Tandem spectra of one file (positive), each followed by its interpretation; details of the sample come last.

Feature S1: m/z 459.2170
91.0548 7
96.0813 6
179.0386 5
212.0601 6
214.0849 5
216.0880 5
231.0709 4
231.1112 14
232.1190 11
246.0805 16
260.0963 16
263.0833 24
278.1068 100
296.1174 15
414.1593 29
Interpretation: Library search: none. No formula scored well. Losses from the precursor: C2H7N to 414.1593. Low-mass fragments fit 96.0813 C6H10N+, 91.0548 C7H7+. Observed at 5.6 min.

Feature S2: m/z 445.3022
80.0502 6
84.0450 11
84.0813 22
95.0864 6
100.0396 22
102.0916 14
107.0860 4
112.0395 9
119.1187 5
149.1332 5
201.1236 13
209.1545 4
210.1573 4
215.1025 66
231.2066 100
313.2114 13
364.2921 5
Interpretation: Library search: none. Tentative formulas, best first: C21H41N4O6+, score 0.19. Low-mass fragments fit 112.0395 C5H6NO2+, 102.0916 C5H12NO+, 100.0396 C4H6NO2+, 95.0864 C7H11+, 84.0813 C5H10N+, 84.0450 C4H6NO+, 80.0502 C5H6N+. Commonly read as 84.0813 (lysine or pipecolate immonium), though other structures fit. Observed at 5.6 min.

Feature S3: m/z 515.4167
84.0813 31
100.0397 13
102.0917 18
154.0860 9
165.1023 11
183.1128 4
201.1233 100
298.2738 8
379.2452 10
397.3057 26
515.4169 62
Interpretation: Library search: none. Tentative formulas, best first: C27H55N4O5+, score 0.22. Low-mass fragments fit 165.1023 C9H13N2O+, 102.0917 C5H12NO+, 100.0397 C4H6NO2+, 84.0813 C5H10N+. Commonly read as 84.0813 (lysine or pipecolate immonium), though other structures fit. Observed at 5.6 min.

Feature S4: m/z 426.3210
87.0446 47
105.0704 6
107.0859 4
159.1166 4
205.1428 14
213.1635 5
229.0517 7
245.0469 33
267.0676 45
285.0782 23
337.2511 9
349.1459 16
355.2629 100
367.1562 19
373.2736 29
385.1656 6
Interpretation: [M+NH4]+ of C24H40O5; probably cholic acid, CC(CCC(=O)O)C1CCC2C3C(O)CC4CC(O)CCC4(C)C3CC(O)C12C or a near isomer. Likely class: Steroids and steroid derivatives. Confidence 0.73. Observed at 5.3 min.
Structure candidates for C24H40O5 [M+NH4]+, most likely first: 0.26 Muricholic acid, CC(CCC(=O)O)C1CCC2C3C(O)C(O)C4CC(O)CCC4(C)C3CCC12C; 0.09 cholic acid, CC(CCC(=O)O)C1CCC2C3C(O)CC4CC(O)CCC4(C)C3CC(O)C12C; 0.05 1,3,12-Trihydroxycholan-24-oic acid, CC(CCC(=O)O)C1CCC2C3CCC4CC(O)CC(O)C4(C)C3CC(O)C12C; 0.03 1beta,3alpha,7alpha-Trihydroxy-5beta-cholan-24-oic Acid, CC(CCC(=O)O)C1CCC2C3C(O)CC4CC(O)CC(O)C4(C)C3CCC12C; 0.57 none of these
Peaks: m/z 87.0446 C4H7O2+; m/z 105.0704 C8H9+; m/z 107.0859 C8H11+; m/z 159.1166 C12H15+; m/z 205.1428 C10H21O4+; m/z 213.1635 C16H21+; m/z 337.2511 C24H33O+ (loss of H11NO4); m/z 355.2629 C24H35O2+ (loss of H9NO3); m/z 373.2736 C24H37O3+ (loss of 2 H2O + NH3)

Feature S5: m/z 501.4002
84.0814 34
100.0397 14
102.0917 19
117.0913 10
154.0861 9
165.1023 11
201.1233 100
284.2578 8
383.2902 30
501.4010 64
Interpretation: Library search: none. Tentative formulas, best first: C26H53N4O5+, score 0.18. Low-mass fragments fit 165.1023 C9H13N2O+, 117.0913 C6H13O2+, 102.0917 C5H12NO+, 100.0397 C4H6NO2+, 84.0814 C5H10N+. Commonly read as 84.0814 (lysine or pipecolate immonium), though other structures fit. Observed at 5.4 min.

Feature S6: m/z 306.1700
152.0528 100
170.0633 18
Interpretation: Best ion formula, uncertain: C17H24NO4+. This ion alone may not settle the call. Much of the strong signal is not assigned to this ion. Observed at 5.6 min.

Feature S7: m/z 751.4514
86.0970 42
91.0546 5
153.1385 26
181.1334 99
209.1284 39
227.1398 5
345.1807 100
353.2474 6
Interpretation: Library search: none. No formula scored well. Low-mass fragments fit 153.1385 C9H17N2+, 86.0970 C5H12N+. Commonly read as 86.0970 (leucine or isoleucine immonium), though other structures fit. Observed at 5.6 min.

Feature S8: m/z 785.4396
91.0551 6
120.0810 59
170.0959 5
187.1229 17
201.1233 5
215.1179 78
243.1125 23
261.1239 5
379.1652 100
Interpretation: Best ion formula, uncertain: C47H57N6O5+. Confidence 0.55. Observed at 5.7 min.
Peaks: m/z 91.0551 C7H7+; m/z 120.0810 C8H10N+; m/z 170.0959 C12H12N+; m/z 187.1229 C12H15N2+; m/z 201.1233 C9H17N2O3+; m/z 215.1179 C13H15N2O+; m/z 243.1125 C14H15N2O2+; m/z 261.1239 C14H17N2O3+

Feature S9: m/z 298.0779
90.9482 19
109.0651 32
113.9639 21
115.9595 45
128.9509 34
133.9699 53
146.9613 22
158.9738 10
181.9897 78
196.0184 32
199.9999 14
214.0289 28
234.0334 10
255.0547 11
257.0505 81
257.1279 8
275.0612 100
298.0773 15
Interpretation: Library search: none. No formula scored well. Observed at 5.8 min.

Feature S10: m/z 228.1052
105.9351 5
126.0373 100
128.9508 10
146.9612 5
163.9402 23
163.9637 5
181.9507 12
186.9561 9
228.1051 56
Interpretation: Ion C11H18NO2S+, likely [M+H]+ of C11H17NO2S; structure open. Confidence 0.73. Observed at 5.7 min.
Peaks: m/z 126.0373 C6H8NS+; m/z 228.1051 C11H18NO2S+ precursor

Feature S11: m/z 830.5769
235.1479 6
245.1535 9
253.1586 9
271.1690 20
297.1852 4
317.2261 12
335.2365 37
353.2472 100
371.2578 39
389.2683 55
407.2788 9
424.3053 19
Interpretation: Best ion formula, uncertain: C48H80NO10+. This ion alone may not settle the call. Confidence 0.56. Observed at 5.6 min.
Peaks: m/z 235.1479 C18H19+; m/z 245.1535 C16H21O2+; m/z 253.1586 C18H21O+; m/z 271.1690 C18H23O2+; m/z 297.1852 C20H25O2+; m/z 317.2261 C24H29+; m/z 335.2365 C24H31O+; m/z 353.2472 C24H33O2+; m/z 371.2578 C24H35O3+; m/z 389.2683 C24H37O4+; m/z 407.2788 C24H39O5+; m/z 424.3053 C24H42NO5+

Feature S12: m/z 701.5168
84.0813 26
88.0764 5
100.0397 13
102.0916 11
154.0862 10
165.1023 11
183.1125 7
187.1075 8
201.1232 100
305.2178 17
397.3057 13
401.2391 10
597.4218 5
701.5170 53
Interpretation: Ion C35H69N6O8+, likely [M+H]+ of C35H68N6O8; structure open. Likely class: Fatty Acyls. A better scan would help confirm this. Confidence 0.90. Observed at 5.6 min.
Structure candidates for C35H68N6O8 [M+H]+, most likely first: 0.10 CC(C)CCCCCCCCC(=O)N(O)CCCCCNC(=O)CCC(=O)N(O)CCCCCNC(=O)CCC(=O)N(O)CCCCCN (in silico); 0.06 CCCCCCCCCCCC(=O)N(O)CCCCCNC(=O)CCC(=O)N(O)CCCCCNC(=O)CCC(=O)N(O)CCCCCN (in silico); 0.84 none of these
Peaks: m/z 84.0813 C5H10N+; m/z 88.0764 C4H10NO+; m/z 100.0397 C4H6NO2+; m/z 102.0916 C5H12NO+; m/z 154.0862 C8H12NO2+; m/z 165.1023 C9H13N2O+; m/z 183.1125 C9H15N2O2+; m/z 187.1075 C8H15N2O3+; m/z 201.1232 C9H17N2O3+; m/z 305.2178 C13H29N4O4+; m/z 397.3057 C22H41N2O4+; m/z 401.2391 C18H33N4O6+; m/z 597.4218 C31H57N4O7+; m/z 701.5170 C35H69N6O8+ precursor

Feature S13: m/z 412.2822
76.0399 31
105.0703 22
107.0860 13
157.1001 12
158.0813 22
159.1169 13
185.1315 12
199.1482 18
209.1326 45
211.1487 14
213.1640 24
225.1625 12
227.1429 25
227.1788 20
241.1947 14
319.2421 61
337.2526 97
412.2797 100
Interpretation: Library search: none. No formula scored well. Low-mass fragments fit 159.1169 C12H15+, 158.0813 C7H12NO3+, 107.0860 C8H11+, 105.0703 C8H9+, 76.0399 C2H6NO2+. Observed at 5.5 min.

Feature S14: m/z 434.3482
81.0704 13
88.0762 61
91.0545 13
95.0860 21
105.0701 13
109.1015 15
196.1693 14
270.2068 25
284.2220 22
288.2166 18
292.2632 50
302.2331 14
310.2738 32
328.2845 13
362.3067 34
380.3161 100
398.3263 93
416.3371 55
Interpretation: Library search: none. Tentative formulas, best first: C23H48NO6+, score 0.88. Top candidate: [M+H]+ of C23H47NO6. Assuming C23H48NO6+: assigned ions: 416.3371 C23H46NO5+, 398.3263 C23H44NO4+, 380.3161 C23H42NO3+, 362.3067 C23H40NO2+, 328.2845 C19H38NO3+, 302.2331 C16H32NO4+, 288.2166 C15H30NO4+, 196.1693 C12H22NO+, 109.1015 C8H13+, 105.0701 C8H9+, 95.0860 C7H11+, 91.0545 C7H7+, 88.0762 C4H10NO+, 81.0704 C6H9+. Losses from the precursor: H2O to 416.3371, 2 H2O to 398.3263, 3 H2O to 380.3161. Observed at 5.4 min.

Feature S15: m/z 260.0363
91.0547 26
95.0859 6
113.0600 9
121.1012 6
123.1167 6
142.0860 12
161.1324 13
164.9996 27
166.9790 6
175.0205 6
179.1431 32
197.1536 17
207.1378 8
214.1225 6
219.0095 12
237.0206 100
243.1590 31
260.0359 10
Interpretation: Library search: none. No formula scored well. Low-mass fragments fit 91.0547 C7H7+. Commonly read as 91.0547 (benzyl or tropylium), though other structures fit. Observed at 5.3 min.

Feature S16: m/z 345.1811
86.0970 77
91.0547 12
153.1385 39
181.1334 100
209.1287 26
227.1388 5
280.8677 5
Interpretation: Ion C19H25N2O4+, likely [M+H]+ of C19H24N2O4; structure open. Confidence 0.90. Observed at 5.6 min.
Peaks: m/z 86.0970 C5H12N+; m/z 91.0547 C7H7+; m/z 153.1385 C9H17N2+; m/z 181.1334 C10H17N2O+; m/z 209.1287 C11H17N2O2+; m/z 227.1388 C11H19N2O3+

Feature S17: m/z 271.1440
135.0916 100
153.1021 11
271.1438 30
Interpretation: Ion C16H19N2O2+, likely [M+H]+ of C16H18N2O2; structure open. Confidence 0.88. Observed at 5.6 min.
Structure candidates for C16H18N2O2 [M+H]+, most likely first: 0.13 (3,5,6-trimethylpyrazin-2-yl)methyl 2-phenylacetate, Cc1nc(C)c(COC(=O)Cc2ccccc2)nc1C; 0.87 none of these
Peaks: m/z 135.0916 C8H11N2+; m/z 153.1021 C8H13N2O+; m/z 271.1438 C16H19N2O2+ precursor

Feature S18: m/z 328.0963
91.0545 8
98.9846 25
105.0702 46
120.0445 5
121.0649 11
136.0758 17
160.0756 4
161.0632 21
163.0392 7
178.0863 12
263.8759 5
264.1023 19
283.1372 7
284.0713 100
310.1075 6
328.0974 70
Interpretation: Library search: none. Tentative formulas, best first: C21H14NO3+, score 0.30; C13H18N3O5S+, score 0.24. Low-mass fragments fit 136.0758 C8H10NO+, 121.0649 C8H9O+, 105.0702 C8H9+, 91.0545 C7H7+. Commonly read as 136.0758 (tyrosine immonium), though other structures fit. Observed at 5.4 min.

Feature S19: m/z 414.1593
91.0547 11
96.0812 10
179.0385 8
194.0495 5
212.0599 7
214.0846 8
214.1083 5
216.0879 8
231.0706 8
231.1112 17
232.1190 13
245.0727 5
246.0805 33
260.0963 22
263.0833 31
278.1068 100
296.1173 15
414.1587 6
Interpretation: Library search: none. No formula scored well. Low-mass fragments fit 96.0812 C6H10N+, 91.0547 C7H7+. Observed at 5.5 min.

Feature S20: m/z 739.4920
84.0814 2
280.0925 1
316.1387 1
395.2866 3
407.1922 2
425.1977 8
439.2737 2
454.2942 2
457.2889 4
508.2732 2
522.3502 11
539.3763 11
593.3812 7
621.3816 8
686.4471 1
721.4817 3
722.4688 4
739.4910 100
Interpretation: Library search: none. No formula scored well. Losses from the precursor: H2O to 721.4817. Low-mass fragments fit 84.0814 C5H10N+. Commonly read as 84.0814 (lysine or pipecolate immonium), though other structures fit. Observed at 5.3 min.

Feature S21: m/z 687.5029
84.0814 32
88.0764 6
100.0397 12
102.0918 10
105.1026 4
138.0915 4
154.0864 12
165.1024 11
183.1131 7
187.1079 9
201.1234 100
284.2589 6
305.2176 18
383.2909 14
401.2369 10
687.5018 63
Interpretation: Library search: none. No formula scored well. Low-mass fragments fit 165.1024 C9H13N2O+, 154.0864 C8H12NO2+, 102.0918 C5H12NO+, 100.0397 C4H6NO2+, 88.0764 C4H10NO+, 84.0814 C5H10N+. Commonly read as 84.0814 (lysine or pipecolate immonium), though other structures fit. Observed at 5.4 min.

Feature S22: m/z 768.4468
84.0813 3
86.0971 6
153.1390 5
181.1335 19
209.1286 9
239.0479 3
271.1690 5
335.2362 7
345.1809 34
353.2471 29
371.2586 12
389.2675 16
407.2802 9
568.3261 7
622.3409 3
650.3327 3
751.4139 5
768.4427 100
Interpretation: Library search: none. No formula scored well. Low-mass fragments fit 153.1390 C9H17N2+, 86.0971 C5H12N+, 84.0813 C5H10N+. Commonly read as 86.0971 (leucine or isoleucine immonium), though other structures fit. Observed at 5.7 min.

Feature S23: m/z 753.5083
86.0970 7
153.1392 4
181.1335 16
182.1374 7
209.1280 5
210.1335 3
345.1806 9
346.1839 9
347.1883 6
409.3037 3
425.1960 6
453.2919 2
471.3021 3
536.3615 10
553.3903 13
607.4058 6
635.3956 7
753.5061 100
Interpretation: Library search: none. No formula scored well. Low-mass fragments fit 153.1392 C9H17N2+, 86.0970 C5H12N+. Commonly read as 86.0970 (leucine or isoleucine immonium), though other structures fit. Observed at 5.7 min.

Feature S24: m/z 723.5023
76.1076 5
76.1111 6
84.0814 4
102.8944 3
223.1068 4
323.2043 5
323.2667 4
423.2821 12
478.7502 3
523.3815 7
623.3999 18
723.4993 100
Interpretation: Ion C35H68N6NaO8+, likely [M+Na]+ of C35H68N6O8; structure open. This ion alone may not settle the call. Confidence 0.77. Observed at 5.4 min.
Peaks: m/z 84.0814 C5H10N+; m/z 223.1068 C11H15N2O3+; m/z 623.3999 C30H56N4NaO8+; m/z 723.4993 C35H68N6NaO8+ precursor

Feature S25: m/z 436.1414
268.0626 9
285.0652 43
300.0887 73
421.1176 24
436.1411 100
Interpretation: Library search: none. Tentative formulas, best first: C21H26NO7S+, score 0.40. Observed at 5.5 min.

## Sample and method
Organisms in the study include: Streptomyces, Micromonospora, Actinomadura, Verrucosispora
MS platform: Q Exactive
Medium: medium A1
Method: Q Exactive, C18, positive mode
Strain: PTE-030
Extract: ethyl acetate
Time: 7 days
Material: bacterial culture crude extract
Study: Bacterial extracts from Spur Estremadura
